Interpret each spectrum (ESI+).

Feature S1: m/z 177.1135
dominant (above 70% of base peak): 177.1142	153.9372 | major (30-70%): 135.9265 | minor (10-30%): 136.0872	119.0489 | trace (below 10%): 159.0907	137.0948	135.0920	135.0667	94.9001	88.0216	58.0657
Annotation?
Tentative composition C9H13N4+. A better scan would help confirm this. RT 8.5 min.

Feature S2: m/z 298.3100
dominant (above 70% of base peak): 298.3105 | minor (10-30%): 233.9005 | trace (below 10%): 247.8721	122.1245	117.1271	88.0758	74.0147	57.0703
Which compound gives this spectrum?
The ion is C19H40NO+. A better scan would help confirm this. RT 8.6 min.

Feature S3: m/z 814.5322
dominant (above 70% of base peak): 184.0733 | minor (10-30%): 120.9662	86.0966 [C5H12N+] | trace (below 10%): 798.4119	716.3918	207.9946	193.9581	164.0086 [C2H8NNaO4P+]	105.8585	95.0859 [C7H11+]	53.9074	50.9371
What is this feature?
Tentative composition C45H78NNaO8P+. Another ion of the same compound would help confirm this. RT 8.6 min.

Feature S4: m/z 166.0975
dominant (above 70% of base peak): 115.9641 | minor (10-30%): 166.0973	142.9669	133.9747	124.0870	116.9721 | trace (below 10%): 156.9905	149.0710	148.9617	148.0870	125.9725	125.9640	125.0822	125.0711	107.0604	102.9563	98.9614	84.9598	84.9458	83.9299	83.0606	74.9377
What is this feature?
Tentative composition C8H12N3O+. A better scan would help confirm this. Some main peaks are unassigned, so the spectrum may be mixed. RT 8.6 min.

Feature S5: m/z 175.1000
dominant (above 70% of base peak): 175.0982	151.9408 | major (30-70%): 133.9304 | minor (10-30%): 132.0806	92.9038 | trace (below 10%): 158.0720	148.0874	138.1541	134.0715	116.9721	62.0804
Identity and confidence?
Fragments with one fitting formula: 148.0874 C8H10N3+, 134.0715 C7H8N3+, 132.0806 C9H10N+. No formula scored well. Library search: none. RT 8.6 min.

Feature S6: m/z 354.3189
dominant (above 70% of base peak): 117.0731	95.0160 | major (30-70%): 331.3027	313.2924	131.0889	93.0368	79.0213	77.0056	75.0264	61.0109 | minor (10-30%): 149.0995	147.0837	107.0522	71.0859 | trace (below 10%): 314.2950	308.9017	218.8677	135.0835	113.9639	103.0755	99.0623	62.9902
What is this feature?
Fragments with one fitting formula: 103.0755 C5H11O2+, 71.0859 C5H11+. No formula scored well. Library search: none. RT 8.7 min.

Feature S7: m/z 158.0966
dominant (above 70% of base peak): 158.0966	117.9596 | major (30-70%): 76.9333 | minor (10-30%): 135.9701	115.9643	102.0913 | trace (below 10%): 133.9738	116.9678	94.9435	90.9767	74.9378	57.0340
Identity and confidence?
Reads as inorganic or metal-containing ion. RT 8.7 min.

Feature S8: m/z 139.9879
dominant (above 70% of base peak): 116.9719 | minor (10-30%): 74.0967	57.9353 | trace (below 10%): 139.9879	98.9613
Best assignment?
Reads as inorganic or metal-containing ion. A better scan would help confirm this. RT 8.7 min.

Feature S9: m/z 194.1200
dominant (above 70% of base peak): 194.1175 [C11H16NO2+ (precursor)] | major (30-70%): 135.0441 [C8H7O2+ loss of C3H9N] | minor (10-30%): 58.0657 [C3H8N+ loss of C8H8O2] | trace (below 10%): 148.9768	136.0477	135.0914	112.9669	107.0491
What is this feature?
C11H16NO2+; most likely C11H15NO2 as [M+H]+. No structure assigned. RT 8.7 min.
Possible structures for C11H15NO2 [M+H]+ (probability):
Butyl 4-aminobenzoate, CCCCOC(=O)c1ccc(N)cc1 (0.36)
pentyl pyridine-4-carboxylate, CCCCCOC(=O)c1ccncc1 (0.04)
not listed (0.60)

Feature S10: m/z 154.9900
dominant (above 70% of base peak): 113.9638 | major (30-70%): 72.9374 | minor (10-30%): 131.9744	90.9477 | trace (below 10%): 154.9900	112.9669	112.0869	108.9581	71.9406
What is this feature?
Reads as inorganic or metal-containing ion. RT 8.7 min.

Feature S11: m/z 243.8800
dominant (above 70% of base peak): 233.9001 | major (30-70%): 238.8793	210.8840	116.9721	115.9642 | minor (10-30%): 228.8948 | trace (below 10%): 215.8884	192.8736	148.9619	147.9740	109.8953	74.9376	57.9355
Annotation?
Reads as inorganic or metal-containing ion. RT 8.8 min.

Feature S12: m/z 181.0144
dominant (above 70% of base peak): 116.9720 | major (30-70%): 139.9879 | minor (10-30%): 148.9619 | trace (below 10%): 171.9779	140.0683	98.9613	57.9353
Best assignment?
Reads as inorganic or metal-containing ion. RT 8.8 min.

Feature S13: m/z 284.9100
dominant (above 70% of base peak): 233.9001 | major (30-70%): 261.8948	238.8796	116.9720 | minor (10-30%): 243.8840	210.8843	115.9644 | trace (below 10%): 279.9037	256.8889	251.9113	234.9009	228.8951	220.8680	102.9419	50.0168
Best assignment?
Reads as inorganic or metal-containing ion. RT 8.8 min.

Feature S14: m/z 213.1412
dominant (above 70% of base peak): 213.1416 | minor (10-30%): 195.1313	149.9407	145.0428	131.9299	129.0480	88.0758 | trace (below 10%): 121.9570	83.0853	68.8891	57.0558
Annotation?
Mass differences fit H2O to 195.1313. Fragments with one fitting formula: 83.0853 C6H11+. No formula scored well. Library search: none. RT 8.9 min.

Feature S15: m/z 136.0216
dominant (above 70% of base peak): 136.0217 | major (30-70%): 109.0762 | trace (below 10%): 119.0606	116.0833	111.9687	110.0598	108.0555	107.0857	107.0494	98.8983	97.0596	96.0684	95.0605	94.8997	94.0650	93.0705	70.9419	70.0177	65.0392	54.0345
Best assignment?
No formula scored well. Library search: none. RT 8.9 min.

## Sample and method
Source: Mus musculus
Mass spectrometer: Q Exactive
Preparation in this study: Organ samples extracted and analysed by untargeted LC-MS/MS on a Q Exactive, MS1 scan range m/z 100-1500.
Sex: female
Data set: ABX 3D Mouse Plates 22-28
MassIVE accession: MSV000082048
